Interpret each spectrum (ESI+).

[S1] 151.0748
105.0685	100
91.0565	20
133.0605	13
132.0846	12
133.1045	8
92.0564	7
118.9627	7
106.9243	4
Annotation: Composition C9H11O2+; not identified further. This ion alone may not settle the call. tR 174 s.

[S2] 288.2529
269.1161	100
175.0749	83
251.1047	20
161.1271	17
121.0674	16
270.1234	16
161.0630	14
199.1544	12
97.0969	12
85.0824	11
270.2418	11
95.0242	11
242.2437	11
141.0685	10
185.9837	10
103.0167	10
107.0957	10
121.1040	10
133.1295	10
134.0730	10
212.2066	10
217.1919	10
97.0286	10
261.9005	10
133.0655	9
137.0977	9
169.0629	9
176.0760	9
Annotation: Ion formula probably C16H34NO3+. Some main peaks are unassigned, so the spectrum may be mixed. tR 179 s.

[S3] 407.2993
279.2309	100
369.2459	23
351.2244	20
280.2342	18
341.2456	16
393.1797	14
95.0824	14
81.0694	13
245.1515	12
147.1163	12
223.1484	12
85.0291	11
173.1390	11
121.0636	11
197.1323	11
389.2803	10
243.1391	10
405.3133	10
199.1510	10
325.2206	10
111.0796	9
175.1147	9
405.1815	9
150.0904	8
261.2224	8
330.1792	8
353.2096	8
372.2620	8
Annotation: Fragments with one fitting formula: 147.1163 C11H15+, 85.0291 C4H5O2+, 81.0694 C6H9+. tR 189 s.

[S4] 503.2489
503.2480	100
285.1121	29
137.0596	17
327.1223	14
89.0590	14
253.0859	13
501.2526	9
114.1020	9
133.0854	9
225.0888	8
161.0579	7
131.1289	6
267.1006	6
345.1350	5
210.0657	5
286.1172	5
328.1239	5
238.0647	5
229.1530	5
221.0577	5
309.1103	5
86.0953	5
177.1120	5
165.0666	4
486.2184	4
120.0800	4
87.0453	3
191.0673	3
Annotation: Fragments with one fitting formula: 131.1289 C5H15N4+, 120.0800 C8H10N+, 89.0590 C4H9O2+, 86.0953 C5H12N+. Possible markers: 89.0590 (polyethylene glycol unit), 86.0953 (leucine or isoleucine immonium). Formula candidates: C25H35N4O7+ (score 0.19, explains 95%). tR 158 s.

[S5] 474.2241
457.1981	100	C24H29N2O7+ loss of NH3
255.1019	54	C16H15O3+
297.1116	46	C18H17O4+ loss of C6H15N3O3
315.1219	37	C18H19O5+ loss of C6H13N3O2
223.0756	26	C15H11O2+
89.0595	19
115.0867	17	C5H11N2O+
219.0650	16	C12H11O4+
458.1977	15
203.0689	13	C12H11O3+
133.0880	12
195.0799	12	C14H11O+
325.1066	11	C19H17O5+ loss of C5H15N3O2
256.1043	11
298.1141	10
165.0700	9	C13H9+
86.0970	9	C5H12N+
459.2110	6
237.0925	6
229.1558	6	C11H21N2O3+
161.0603	6	C10H9O2+
107.0497	6	C7H7O+
191.0746	5
167.0829	5
188.0457	5	C9H6N3O2+
98.0592	5	C5H8NO+
224.0828	5
131.0681	4
Annotation: Ion formula probably C24H32N3O7+. Estimated probability 0.81. tR 161 s.

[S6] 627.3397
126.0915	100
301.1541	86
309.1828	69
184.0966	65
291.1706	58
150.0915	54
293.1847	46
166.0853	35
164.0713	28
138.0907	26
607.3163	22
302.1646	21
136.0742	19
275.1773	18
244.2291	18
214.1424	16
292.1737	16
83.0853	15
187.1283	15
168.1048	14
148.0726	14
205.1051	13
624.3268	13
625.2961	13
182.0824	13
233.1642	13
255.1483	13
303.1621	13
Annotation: Fragments with one fitting formula: 150.0915 C9H12NO+, 83.0853 C6H11+. tR 182 s.

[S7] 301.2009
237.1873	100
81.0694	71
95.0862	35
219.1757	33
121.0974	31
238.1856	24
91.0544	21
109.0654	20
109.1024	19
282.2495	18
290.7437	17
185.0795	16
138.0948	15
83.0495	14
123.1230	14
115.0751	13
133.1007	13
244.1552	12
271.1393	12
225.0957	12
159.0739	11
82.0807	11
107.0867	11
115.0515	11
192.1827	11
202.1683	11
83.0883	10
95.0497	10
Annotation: Composition C16H29O5+; not identified further. Some main peaks are unassigned, so the spectrum may be mixed. tR 195 s.

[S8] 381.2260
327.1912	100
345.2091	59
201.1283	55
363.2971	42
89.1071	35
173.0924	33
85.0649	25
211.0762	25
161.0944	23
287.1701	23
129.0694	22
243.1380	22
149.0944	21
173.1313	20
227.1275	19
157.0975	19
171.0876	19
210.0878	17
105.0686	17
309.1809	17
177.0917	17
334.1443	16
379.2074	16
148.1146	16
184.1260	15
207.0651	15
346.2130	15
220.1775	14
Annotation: Ion formula probably C21H33O6+. tR 179 s.

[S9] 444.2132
427.1859	100	C23H27N2O6+ loss of NH3
225.0915	74	C15H13O2+
115.0867	39	C5H11N2O+
285.1112	32	C17H17O4+ loss of C6H13N3O2
267.1009	25	C17H15O3+ loss of C6H15N3O3
207.0812	23	C15H11O+
107.0491	20	C7H7O+
428.1920	15
295.0949	15	C18H15O4+ loss of C5H15N3O2
147.0431	14	C9H7O2+
189.0527	13	C9H7N3O2+•
253.0861	12	C16H13O3+ loss of C7H17N3O3
131.0480	12	C9H7O+
89.0599	11
161.0600	8	C10H9O2+
173.0584	8	C11H9O2+
226.0939	8
268.1064	7
409.1682	7
98.0607	7	C5H8NO+
179.0860	7	C14H11+
444.2182	5
133.0874	5
119.0493	4	C8H7O+
177.1127	4
178.0777	4
181.0617	4
210.0692	4
Annotation: Ion formula probably C23H30N3O6+. Estimated probability 0.84. tR 162 s.

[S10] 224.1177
224.1173	100	C14H14N3+ (precursor)
117.0563	13	C8H7N+•
130.0640	7	C9H8N+ loss of C5H6N2
222.1021	4
125.0690	4
169.0755	3	C11H9N2+ loss of C3H5N
154.0660	2
208.0825	2
118.0612	2
181.0736	2
108.0639	2
209.0900	1
168.0710	1
183.0881	1
143.0719	1	C10H9N+•
115.0564	1
142.0654	1	C10H8N+ loss of C4H6N2
206.0814	1
93.0576	1
127.0716	1
207.0952	1
182.0813	1
107.0570	1
195.0661	1
129.0683	1
154.0441	1
176.1494	1
80.0446	1
Annotation: Ion formula probably C14H14N3+. A better scan would help confirm this. Estimated probability 0.90. tR 184 s.

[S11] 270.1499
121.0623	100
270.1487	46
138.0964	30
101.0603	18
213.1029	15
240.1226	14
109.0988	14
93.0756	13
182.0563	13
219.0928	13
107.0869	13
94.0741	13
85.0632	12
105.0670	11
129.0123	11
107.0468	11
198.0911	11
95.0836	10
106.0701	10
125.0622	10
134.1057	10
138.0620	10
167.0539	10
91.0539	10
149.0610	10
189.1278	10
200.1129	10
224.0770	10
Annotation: Composition C17H20NO2+; not identified further. A better scan would help confirm this. Some main peaks are unassigned, so the spectrum may be mixed. tR 184 s.

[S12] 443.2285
443.2290	100	C23H31N4O5+ (precursor)
225.0909	50	C15H13O2+
207.0802	15	C15H11O+
114.1023	13	C5H12N3+
267.1013	8	C17H15O3+ loss of C6H16N4O2
226.0937	8
131.1286	7	C5H15N4+
131.0486	7	C9H7O+
179.0844	6	C14H11+
107.0486	6	C7H7O+
285.1120	5	C17H17O4+ loss of C6H14N4O
178.0775	4
147.0436	3	C9H7O2+
253.0867	3	C16H13O3+ loss of C7H18N4O2
210.0670	3
181.0641	3	C13H9O+
425.2176	3	C23H29N4O4+ loss of H2O
208.0853	3
97.0758	3	C5H9N2+
260.1293	2	C15H18NO3+ loss of C8H13N3O2
426.2023	2	C23H28N3O5+ loss of NH3
384.1798	2	C22H26NO5+ loss of CH5N3
182.0718	2	C11H8N3+
173.0583	2
239.1081	2
268.1040	2
197.0963	2
145.0647	1
Annotation: Likely formula C23H30N4O5 ([M+H]+, ion C23H31N4O5+). A better scan would help confirm this. Estimated probability 0.80. tR 154 s.

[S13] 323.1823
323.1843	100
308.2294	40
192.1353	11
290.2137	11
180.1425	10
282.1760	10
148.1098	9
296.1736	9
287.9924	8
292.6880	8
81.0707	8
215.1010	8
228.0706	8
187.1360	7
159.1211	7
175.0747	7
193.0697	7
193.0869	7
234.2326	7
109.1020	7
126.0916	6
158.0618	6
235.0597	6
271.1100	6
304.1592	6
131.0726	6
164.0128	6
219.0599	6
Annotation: Composition C16H28NaO5+; not identified further. This ion alone may not settle the call. tR 194 s.

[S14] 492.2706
333.1800	100	C18H25N2O4+ loss of C7H13NO3
492.2672	27	C25H38N3O7+ (precursor)
334.1858	16
490.3186	12
325.2502	11
317.1490	7	C17H21N2O4+ loss of C8H17NO3
174.0907	7	C11H12NO+
243.1501	7	C15H19N2O+
289.1573	7
448.2515	6
361.1825	5
335.2375	5	C24H31O+ loss of CH7N3O6
315.1764	5
215.1423	4	C15H19O+
145.1027	4
474.2708	4
86.0971	4
132.1027	3
326.2669	3
133.1061	3
169.1323	3
489.2461	3
287.1734	3
130.0670	3
335.1918	3
121.0983	3
353.2560	3
475.3081	3
Annotation: Ion formula probably C25H38N3O7+. Likely class: Carboxylic acids and derivatives. Estimated probability 0.80. tR 197 s.

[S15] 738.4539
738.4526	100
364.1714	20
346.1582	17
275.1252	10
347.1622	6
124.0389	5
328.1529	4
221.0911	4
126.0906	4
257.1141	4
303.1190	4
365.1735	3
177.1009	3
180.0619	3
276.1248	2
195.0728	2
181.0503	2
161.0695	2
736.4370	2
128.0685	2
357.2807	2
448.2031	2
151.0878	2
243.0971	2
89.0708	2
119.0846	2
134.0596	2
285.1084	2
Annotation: Fragments with one fitting formula: 89.0708 C3H9N2O+. tR 179 s.

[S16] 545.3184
89.0594	100	C4H9O2+
133.0858	67	C6H13O3+
177.1126	32	C8H17O4+
87.0440	17	C4H7O2+
542.2777	15
243.1243	12
199.0944	11
239.1483	11	C10H23O6+
287.1480	10	C14H23O6+
134.0901	9
137.0581	9
283.1772	9
155.0725	9
111.0442	9	C6H7O2+
542.7786	9
195.1231	8	C8H19O5+
331.1754	8
151.0966	7	C6H15O4+
229.1542	7
221.1386	6	C10H21O5+
99.0440	6	C5H7O2+
215.1402	6
113.0586	6	C6H9O2+
371.2259	6	C16H35O9+ loss of C8H14O4
131.0695	5	C6H11O3+
327.2030	5	C14H31O8+
90.0630	4
86.0973	4
Annotation: Ion formula probably C24H49O13+. A better scan would help confirm this. Estimated probability 0.90. tR 161 s.
Structure candidates for C24H48O13 [M+H]+, most likely first: 16% O=CCOCCOCCOCCOCCOCCOCCOCCOCCOCCOCCOCCO; 84% something else

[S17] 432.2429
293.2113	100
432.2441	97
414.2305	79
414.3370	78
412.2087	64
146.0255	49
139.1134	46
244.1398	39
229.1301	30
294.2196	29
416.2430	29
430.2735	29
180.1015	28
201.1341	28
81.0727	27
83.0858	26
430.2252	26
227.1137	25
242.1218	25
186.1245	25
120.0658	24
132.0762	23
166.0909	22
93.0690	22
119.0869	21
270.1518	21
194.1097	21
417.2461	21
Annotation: Mass differences fit H2O to 414.2305. Fragments with one fitting formula: 120.0658 C4H10NO3+, 83.0858 C6H11+. tR 182 s.

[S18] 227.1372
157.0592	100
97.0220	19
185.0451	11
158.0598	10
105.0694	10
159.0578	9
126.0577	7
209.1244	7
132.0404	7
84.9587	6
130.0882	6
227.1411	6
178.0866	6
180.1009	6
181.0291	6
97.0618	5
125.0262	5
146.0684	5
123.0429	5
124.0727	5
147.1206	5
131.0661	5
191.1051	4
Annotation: Composition C11H19N2O3+; not identified further. A better scan would help confirm this. tR 180 s.

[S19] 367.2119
313.1797	100	C20H25O3+ loss of 3 H2O
331.1882	63	C20H27O4+ loss of 2 H2O
201.1272	36	C14H17O+ loss of C6H14O5
314.1849	35
295.1649	32
273.1489	27	C17H21O3+ loss of C3H10O3
272.1397	25	C17H20O3+•
131.0844	22	C10H11+
166.0872	21
227.0735	20
137.1308	20
271.1292	19
107.0876	19
203.0873	18
136.0733	17
195.0613	16
330.1812	16	C20H26O4+•
365.2002	16
192.0385	15
277.1463	15
289.1207	15
350.2135	14
150.0892	14
178.0607	14
292.1882	14
149.1321	13	C11H17+
367.2166	13
141.0538	13	C7H9O3+
Annotation: Ion formula probably C20H31O6+. Estimated probability 0.57. tR 172 s.

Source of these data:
Source: Homo sapiens
Mass spectrometer: maXis
Sample metadata: material: feces; method: reverse phase C18, ESI positive, maXis II; clinical group: healthy; extract: methanol-water (1:1)
Dataset: twin study
Accession: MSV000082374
